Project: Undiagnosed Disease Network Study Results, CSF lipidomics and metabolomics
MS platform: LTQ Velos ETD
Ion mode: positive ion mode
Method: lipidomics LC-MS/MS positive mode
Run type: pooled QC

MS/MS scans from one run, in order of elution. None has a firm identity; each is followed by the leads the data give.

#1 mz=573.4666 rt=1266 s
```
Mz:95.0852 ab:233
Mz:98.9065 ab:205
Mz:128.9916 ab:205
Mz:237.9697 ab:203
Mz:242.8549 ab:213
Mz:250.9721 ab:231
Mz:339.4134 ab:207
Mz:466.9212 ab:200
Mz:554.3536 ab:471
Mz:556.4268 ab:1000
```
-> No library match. No confident formula. Small ions: 95.0852 C7H11+.

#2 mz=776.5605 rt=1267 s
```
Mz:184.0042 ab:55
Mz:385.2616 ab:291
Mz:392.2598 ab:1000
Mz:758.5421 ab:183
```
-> The ion is C45H79NO7P+. A better scan would help confirm this.
Peak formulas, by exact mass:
- m/z 385.2616 C24H35NO3+•
- m/z 392.2598 C26H34NO2+

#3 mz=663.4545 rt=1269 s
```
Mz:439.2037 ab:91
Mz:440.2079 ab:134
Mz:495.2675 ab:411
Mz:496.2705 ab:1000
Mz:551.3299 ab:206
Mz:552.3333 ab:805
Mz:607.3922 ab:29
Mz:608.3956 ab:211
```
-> Tentatively Tris(2,4-di-tert-butylphenyl)phosphate, CC(C)(C)c1ccc(OP(=O)(Oc2ccc(C(C)(C)C)cc2C(C)(C)C)Oc2ccc(C(C)(C)C)cc2C(C)(C)C)c(C(C)(C)C)c1 (C42H63O4P, [M+H]+).

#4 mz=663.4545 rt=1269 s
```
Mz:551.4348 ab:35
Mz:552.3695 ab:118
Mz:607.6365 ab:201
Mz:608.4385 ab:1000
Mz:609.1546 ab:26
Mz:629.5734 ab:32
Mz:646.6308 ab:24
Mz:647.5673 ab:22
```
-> [M+H]+ of C42H63O4P, probably Tris(2,4-di-tert-butylphenyl)phosphate, CC(C)(C)c1ccc(OP(=O)(Oc2ccc(C(C)(C)C)cc2C(C)(C)C)Oc2ccc(C(C)(C)C)cc2C(C)(C)C)c(C(C)(C)C)c1. Likely class: Organic phosphoric acids and derivatives. A better scan would help confirm this.
Peak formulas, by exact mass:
- m/z 608.4385 C39H61O3P+•
Possible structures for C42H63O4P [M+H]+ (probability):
- 0.77 Tris(2,4-di-tert-butylphenyl)phosphate, CC(C)(C)c1ccc(OP(=O)(Oc2ccc(C(C)(C)C)cc2C(C)(C)C)Oc2ccc(C(C)(C)C)cc2C(C)(C)C)c(C(C)(C)C)c1
- 0.23 other

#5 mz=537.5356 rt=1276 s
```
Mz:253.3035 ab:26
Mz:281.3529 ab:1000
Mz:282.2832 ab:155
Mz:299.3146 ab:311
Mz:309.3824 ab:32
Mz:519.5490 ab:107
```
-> Tentative composition C34H69N2O2+. Some main peaks are unassigned, so the spectrum may be mixed.

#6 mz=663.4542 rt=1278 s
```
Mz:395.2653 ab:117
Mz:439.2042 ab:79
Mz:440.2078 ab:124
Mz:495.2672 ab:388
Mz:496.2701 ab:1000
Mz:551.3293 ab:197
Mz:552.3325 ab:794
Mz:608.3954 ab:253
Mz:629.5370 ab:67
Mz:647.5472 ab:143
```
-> Tentatively Tris(2,4-di-tert-butylphenyl)phosphate, CC(C)(C)c1ccc(OP(=O)(Oc2ccc(C(C)(C)C)cc2C(C)(C)C)Oc2ccc(C(C)(C)C)cc2C(C)(C)C)c(C(C)(C)C)c1 (C42H63O4P, [M+H]+).

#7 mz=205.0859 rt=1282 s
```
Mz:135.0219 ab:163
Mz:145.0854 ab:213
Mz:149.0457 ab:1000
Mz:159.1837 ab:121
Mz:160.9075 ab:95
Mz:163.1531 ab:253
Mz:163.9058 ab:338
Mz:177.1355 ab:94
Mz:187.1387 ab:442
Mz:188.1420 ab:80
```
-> Reads as siloxane background ion. A better scan would help confirm this.

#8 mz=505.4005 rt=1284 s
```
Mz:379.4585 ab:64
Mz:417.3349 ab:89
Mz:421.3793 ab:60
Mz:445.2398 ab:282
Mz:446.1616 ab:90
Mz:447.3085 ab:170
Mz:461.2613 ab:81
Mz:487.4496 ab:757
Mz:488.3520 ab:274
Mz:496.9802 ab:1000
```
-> Tentative composition C30H53N2O4+. A better scan would help confirm this.
